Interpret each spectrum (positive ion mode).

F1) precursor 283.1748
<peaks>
45.0340 : 1.00 = C2H5O+
89.0584 : 0.25
133.0836 : 0.08
166.0857 : 0.04
177.0864 : 0.20
</peaks>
C12H27O7+; most likely C12H26O7 as [M+H]+. No structure assigned. A better scan would help confirm this. Eluted at 14.9 min.
Chance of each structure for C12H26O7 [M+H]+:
  Hexaethylene glycol, OCCOCCOCCOCCOCCOCCO (24%)
  not listed (76%)

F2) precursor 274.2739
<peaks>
43.0554 : 0.03
44.0499 : 0.01 = C2H6N+
57.0686 : 0.01
88.0756 : 0.12 = C4H10NO+
106.0868 : 0.12 = C4H12NO2+
118.0880 : 0.03
125.0904 : 0.07
132.0986 : 0.03
153.0548 : 0.01
156.0397 : 0.01
212.2341 : 0.01
230.2488 : 0.03 = C14H32NO+
232.1273 : 0.02
256.2622 : 0.06 = C16H34NO+
274.2723 : 1.00 = C16H36NO2+ precursor
</peaks>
C16H36NO2+; most likely C16H35NO2 as [M+H]+. No structure assigned. Eluted at 15.1 min.
Chance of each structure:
  Lauryldiethanolamine, CCCCCCCCCCCCN(CCO)CCO as [M+H]+ (39%)
  Palmitic acid, CCCCCCCCCCCCCCCC(=O)O as [M+NH4]+ (16%)
  not listed (45%)

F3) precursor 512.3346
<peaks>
45.0349 : 0.08
45.0438 : 0.07
58.0718 : 0.05
69.0321 : 0.07
73.0258 : 0.02
89.0589 : 0.12 = C4H9O2+
104.0871 : 0.04
104.1071 : 0.51 = C5H14NO+
131.0704 : 0.11 = C6H11O3+
133.0833 : 0.12
177.1108 : 0.04
184.0730 : 0.41 = C5H15NO4P+
195.1212 : 0.06
213.2193 : 0.06
258.1082 : 0.07
275.1666 : 0.03
327.2043 : 0.08
369.2890 : 0.03
468.3579 : 0.09
494.3235 : 0.22 = C24H49NO7P+
495.3142 : 0.06
512.3337 : 1.00 = C24H51NO8P+ precursor
</peaks>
C24H51NO8P+; most likely C24H50NO8P as [M+H]+. No structure assigned. Class: Glycerophospholipids. Eluted at 15.3 min.

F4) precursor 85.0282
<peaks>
41.0390 : 0.17 = C3H5+
43.0180 : 0.07 = C2H3O+
43.0381 : 0.03
44.9975 : 0.45 = CHO2+
57.0335 : 0.68 = C3H5O+
82.0648 : 0.03
83.0695 : 0.03
85.0288 : 1.00 = C4H5O2+ precursor
</peaks>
Best ion formula, uncertain: C4H5O2+. May be an in-source fragment. Eluted at 15.3 min.

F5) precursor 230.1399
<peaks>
42.0337 : 0.17 = C2H4N+
43.0552 : 0.11
58.0658 : 0.12 = C3H8N+
59.0593 : 0.06 = C2H7N2+
82.0647 : 0.16 = C5H8N+
107.0577 : 0.16
121.0759 : 0.09 = C7H9N2+
121.0872 : 0.04
124.0869 : 0.35 = C6H10N3+
148.0869 : 0.11 = C8H10N3+
149.0808 : 0.07
172.0804 : 0.08
184.0575 : 0.07
184.0843 : 0.03
189.1055 : 0.03
201.1162 : 0.03
202.9874 : 0.02
230.1382 : 1.00 = C12H16N5+ precursor
</peaks>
Best ion formula, uncertain: C12H16N5+. This spectrum alone may not be enough to confirm it. Eluted at 15.4 min.

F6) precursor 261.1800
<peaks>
42.0354 : 0.07
58.0666 : 0.04
118.0874 : 0.12
130.0667 : 0.05
144.1021 : 1.00 = C7H14NO2+
144.1368 : 0.05
</peaks>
Best ion formula, uncertain: C12H25N2O4+. A better scan would help confirm this. Eluted at 15.4 min.

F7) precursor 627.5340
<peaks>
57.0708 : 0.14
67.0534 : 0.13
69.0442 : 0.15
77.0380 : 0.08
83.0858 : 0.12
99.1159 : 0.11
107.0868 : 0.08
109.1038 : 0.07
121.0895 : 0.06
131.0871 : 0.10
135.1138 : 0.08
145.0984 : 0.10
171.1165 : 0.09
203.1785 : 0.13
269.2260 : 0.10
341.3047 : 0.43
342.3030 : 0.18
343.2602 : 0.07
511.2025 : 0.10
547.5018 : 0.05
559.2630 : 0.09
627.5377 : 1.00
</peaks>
Best ion formula, uncertain: C41H71O4+. Eluted at 15.6 min.

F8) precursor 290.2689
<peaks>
43.0538 : 0.06 = C3H7+
44.0493 : 0.15 = C2H6N+
56.0488 : 0.10 = C3H6N+
57.0700 : 0.15 = C4H9+
58.0666 : 0.18
74.0585 : 0.24
88.0759 : 0.73 = C4H10NO+
98.9164 : 0.12
105.0682 : 0.27
110.1047 : 0.35
114.8893 : 0.17
118.0854 : 0.29 = C5H12NO2+
118.1054 : 0.06
125.0565 : 0.26
207.1219 : 0.14
216.9777 : 0.06
242.2472 : 1.00 = C15H32NO+
290.2681 : 0.73 = C16H36NO3+ precursor
</peaks>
Tentatively N,N-bis(2-hydroxyethyl)dodecan-1-amine oxide, CCCCCCCCCCCC[N+]([O-])(CCO)CCO or a related isomer (C16H35NO3, [M+H]+). A better scan would help confirm this. Eluted at 15.6 min.
Chance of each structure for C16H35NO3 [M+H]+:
  N,N-bis(2-hydroxyethyl)dodecan-1-amine oxide, CCCCCCCCCCCC[N+]([O-])(CCO)CCO (50%)
  not listed (50%)

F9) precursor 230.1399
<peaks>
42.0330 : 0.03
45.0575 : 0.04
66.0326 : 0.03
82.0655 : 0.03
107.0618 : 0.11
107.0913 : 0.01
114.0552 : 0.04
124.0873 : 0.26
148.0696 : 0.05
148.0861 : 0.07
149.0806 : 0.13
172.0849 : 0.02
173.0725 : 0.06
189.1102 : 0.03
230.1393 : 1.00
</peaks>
The ion is C12H16N5+. A better scan would help confirm this. Eluted at 15.9 min.

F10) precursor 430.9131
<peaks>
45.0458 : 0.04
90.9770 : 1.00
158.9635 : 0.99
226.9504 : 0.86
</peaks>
Likely salt cluster ion: C6H6O12Na7+. Eluted at 16.1 min.

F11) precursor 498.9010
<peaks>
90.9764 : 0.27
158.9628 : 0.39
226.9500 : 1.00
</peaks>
Reads as inorganic or metal-containing ion. Eluted at 16.2 min.

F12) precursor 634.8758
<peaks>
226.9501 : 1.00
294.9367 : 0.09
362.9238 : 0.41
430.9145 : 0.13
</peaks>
Reads as inorganic or metal-containing ion. Eluted at 16.3 min.

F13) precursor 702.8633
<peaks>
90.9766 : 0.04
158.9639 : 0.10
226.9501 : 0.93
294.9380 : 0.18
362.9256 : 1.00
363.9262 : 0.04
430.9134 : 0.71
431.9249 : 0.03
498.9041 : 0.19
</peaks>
Likely salt cluster ion: C10H6O16F6Na9+. Eluted at 16.3 min.

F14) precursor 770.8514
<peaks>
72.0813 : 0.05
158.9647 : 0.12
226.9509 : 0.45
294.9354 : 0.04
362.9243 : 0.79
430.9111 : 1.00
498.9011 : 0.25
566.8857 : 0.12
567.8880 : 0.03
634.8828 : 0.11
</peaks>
Likely salt cluster ion: C11H7O18F6Na10+. Eluted at 16.3 min.

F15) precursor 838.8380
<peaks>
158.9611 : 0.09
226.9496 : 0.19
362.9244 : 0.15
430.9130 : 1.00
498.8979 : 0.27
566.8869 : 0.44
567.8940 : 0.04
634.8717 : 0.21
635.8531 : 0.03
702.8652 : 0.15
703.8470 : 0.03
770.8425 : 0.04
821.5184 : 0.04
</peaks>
Likely salt cluster ion: C12H8O20F6Na11+. Eluted at 16.3 min.

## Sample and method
Sample origin: Homo sapiens
Mass spectrometer: 6545 Q-TOF LC/MS
Study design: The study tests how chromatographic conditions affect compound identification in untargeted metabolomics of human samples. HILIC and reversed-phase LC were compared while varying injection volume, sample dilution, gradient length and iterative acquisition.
Dose: 8 uL injection
Project: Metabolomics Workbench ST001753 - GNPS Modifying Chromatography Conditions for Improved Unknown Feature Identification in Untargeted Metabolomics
Keywords: GNPS
